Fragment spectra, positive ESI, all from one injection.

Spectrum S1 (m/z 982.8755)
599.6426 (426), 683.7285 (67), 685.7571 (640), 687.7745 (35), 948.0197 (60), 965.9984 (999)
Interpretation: Ion formula probably C63H116NO6+. RT = 29.1 min

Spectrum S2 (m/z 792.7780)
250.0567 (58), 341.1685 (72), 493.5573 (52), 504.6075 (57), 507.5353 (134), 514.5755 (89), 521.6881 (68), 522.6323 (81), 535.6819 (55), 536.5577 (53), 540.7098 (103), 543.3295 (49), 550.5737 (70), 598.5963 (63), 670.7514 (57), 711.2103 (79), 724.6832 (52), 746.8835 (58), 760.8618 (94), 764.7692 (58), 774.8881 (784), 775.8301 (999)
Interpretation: Ion formula probably C51H102NO4+. This scan alone may not settle the call. RT = 29.1 min

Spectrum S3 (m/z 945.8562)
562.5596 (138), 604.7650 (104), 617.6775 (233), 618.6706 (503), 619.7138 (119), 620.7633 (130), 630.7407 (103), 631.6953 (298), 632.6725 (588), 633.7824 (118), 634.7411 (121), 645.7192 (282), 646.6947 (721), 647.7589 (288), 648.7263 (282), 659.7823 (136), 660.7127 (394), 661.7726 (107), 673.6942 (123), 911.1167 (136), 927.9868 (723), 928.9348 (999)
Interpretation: Ion formula probably C59H113N2O6+. Another ion of the same compound would help confirm this. RT = 29.1 min

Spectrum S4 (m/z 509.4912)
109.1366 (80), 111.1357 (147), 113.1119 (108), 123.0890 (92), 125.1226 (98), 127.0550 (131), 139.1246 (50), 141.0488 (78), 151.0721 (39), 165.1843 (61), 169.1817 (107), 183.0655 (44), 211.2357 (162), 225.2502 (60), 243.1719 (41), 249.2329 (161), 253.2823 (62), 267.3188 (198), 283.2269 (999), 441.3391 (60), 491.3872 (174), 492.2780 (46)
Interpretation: Ion formula probably C33H65O3+. Possibly formed in the source. RT = 29.1 min

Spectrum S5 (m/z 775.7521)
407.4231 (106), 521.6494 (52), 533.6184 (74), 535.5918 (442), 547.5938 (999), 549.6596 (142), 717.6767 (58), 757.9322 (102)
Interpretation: Ion formula probably C51H99O4+. Another ion of the same compound would help confirm this. Some main peaks are unassigned, so the spectrum may be mixed. RT = 29.1 min

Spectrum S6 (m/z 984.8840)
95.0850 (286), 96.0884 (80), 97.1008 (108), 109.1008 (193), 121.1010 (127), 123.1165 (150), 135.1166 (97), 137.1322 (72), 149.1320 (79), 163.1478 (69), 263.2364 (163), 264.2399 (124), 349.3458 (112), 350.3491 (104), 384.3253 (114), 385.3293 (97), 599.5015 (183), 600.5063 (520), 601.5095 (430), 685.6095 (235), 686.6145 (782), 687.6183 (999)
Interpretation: Ion formula probably C63H116NO6+. The selected precursor is its M+2 isotope peak. RT = 29.2 min

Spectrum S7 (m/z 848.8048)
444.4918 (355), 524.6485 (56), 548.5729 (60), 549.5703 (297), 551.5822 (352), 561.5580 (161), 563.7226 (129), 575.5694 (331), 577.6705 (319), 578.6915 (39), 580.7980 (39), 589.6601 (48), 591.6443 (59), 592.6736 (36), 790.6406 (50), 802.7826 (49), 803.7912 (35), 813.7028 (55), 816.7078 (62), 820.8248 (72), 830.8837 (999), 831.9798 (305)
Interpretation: Ion formula probably C54H106NO5+. This scan alone may not settle the call. RT = 29.2 min

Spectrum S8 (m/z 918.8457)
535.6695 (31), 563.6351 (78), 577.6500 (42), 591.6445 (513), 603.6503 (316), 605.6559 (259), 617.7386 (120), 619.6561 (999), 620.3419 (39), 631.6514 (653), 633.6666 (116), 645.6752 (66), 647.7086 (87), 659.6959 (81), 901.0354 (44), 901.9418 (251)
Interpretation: The ion is C58H112NO6+. This scan alone may not settle the call. RT = 29.2 min

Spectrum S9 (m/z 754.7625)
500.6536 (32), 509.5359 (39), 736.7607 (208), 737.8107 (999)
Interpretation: Ion formula probably C48H100NO4+. This scan alone may not settle the call. RT = 29.3 min

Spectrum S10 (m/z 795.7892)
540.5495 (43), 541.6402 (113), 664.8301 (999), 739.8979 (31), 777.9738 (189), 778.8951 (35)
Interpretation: Ion formula probably C50H103N2O4+. Another ion of the same compound would help confirm this. RT = 29.3 min

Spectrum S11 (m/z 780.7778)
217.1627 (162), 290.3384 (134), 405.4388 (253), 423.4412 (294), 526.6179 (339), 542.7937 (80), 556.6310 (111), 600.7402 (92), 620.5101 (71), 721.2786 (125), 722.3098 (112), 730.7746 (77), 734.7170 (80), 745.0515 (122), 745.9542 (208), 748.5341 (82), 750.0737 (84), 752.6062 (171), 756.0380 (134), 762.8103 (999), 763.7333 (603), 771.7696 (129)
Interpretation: Ion formula probably C50H102NO4+. This scan alone may not settle the call. RT = 29.3 min

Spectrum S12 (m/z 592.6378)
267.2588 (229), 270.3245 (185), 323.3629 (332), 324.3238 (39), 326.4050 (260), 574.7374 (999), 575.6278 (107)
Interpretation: Ion formula probably C40H82NO+. This scan alone may not settle the call. RT = 29.4 min

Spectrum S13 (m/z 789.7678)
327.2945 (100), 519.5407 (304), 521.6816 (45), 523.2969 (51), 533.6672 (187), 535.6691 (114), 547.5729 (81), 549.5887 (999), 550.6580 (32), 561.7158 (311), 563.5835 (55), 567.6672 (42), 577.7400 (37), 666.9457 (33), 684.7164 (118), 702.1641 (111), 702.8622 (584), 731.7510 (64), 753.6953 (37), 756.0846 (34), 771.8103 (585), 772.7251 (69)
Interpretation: Ion formula probably C52H101O4+. Another ion of the same compound would help confirm this. RT = 29.5 min

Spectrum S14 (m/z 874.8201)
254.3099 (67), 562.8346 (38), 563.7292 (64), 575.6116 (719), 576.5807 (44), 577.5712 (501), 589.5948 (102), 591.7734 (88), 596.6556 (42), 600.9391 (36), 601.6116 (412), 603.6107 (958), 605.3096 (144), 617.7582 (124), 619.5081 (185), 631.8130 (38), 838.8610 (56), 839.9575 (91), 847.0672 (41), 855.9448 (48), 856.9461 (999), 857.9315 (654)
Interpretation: Ion formula probably C56H108NO5+. RT = 29.5 min

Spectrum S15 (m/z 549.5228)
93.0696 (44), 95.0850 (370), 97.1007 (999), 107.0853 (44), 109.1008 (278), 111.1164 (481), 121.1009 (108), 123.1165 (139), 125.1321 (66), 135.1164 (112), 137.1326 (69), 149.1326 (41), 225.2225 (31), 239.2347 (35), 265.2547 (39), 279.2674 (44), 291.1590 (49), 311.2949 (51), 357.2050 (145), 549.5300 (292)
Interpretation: Ion formula probably C36H69O3+. RT = 29.5 min.
Peaks: 311.2949 C20H39O2+ | 279.2674 C19H35O+ | 149.1326 C11H17+ | 137.1326 C10H17+ | 135.1164 C10H15+ | 125.1321 C9H17+ | 123.1165 C9H15+ | 121.1009 C9H13+ | 111.1164 C8H15+ | 109.1008 C8H13+ | 107.0853 C8H11+ | 97.1007 C7H13+ | 95.0850 C7H11+ | 93.0696 C7H9+

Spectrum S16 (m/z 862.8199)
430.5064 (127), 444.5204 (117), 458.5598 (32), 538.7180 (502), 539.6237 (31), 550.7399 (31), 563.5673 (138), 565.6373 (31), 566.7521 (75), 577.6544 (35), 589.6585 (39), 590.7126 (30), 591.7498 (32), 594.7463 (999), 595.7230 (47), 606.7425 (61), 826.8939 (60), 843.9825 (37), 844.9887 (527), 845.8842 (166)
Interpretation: Ion formula probably C55H108NO5+. This scan alone may not settle the call. RT = 29.5 min

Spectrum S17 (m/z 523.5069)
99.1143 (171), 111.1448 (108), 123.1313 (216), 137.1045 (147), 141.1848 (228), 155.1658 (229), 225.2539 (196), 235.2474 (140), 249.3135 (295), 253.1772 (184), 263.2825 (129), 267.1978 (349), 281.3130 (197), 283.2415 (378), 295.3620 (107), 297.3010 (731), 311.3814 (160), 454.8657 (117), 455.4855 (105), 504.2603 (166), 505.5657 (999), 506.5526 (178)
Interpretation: Ion formula probably C34H67O3+. This scan alone may not settle the call. RT = 29.6 min

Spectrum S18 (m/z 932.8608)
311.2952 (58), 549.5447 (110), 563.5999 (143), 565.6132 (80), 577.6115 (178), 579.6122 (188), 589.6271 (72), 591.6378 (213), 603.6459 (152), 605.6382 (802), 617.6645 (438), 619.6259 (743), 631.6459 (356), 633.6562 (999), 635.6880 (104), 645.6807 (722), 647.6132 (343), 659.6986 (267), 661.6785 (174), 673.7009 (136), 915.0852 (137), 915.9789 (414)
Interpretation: Ion formula probably C59H114NO6+. RT = 29.6 min

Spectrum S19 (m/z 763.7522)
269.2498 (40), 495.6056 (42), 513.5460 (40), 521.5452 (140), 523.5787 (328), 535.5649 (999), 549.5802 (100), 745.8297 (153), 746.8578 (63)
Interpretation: Ion formula probably C50H99O4+. This scan alone may not settle the call. RT = 29.6 min

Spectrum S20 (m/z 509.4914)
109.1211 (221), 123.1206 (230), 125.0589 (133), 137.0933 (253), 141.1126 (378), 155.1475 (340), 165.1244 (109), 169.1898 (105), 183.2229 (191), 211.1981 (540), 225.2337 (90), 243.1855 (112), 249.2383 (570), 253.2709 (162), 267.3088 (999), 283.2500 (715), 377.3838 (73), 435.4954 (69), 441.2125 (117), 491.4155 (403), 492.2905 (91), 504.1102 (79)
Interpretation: Ion formula probably C33H65O3+. This scan alone may not settle the call. Some main peaks are unassigned, so the spectrum may be mixed. RT = 29.6 min

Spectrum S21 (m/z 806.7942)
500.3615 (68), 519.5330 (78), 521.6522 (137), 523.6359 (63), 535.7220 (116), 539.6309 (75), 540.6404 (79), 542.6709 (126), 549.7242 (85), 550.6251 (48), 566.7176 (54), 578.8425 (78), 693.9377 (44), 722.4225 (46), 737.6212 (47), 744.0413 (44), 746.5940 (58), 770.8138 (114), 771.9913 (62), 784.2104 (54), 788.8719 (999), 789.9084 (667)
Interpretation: Ion formula probably C52H104NO4+. This scan alone may not settle the call. RT = 29.6 min

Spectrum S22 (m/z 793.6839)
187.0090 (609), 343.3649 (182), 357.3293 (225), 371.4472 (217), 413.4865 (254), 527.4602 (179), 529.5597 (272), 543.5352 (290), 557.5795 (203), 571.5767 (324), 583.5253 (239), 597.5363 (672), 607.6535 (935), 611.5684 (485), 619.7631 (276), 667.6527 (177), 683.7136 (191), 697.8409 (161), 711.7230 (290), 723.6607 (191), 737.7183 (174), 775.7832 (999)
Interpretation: The ion is C56H89O2+. This scan alone may not settle the call. Some main peaks are unassigned, so the spectrum may be mixed. RT = 29.6 min

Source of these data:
Source given for the study: soil microbial community
Mass spectrometer: LTQ Orbitrap Velos Pro
Method: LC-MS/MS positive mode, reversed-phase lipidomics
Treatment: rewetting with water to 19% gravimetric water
Material: arid grassland soil
Time: 20 min after wet-up
Data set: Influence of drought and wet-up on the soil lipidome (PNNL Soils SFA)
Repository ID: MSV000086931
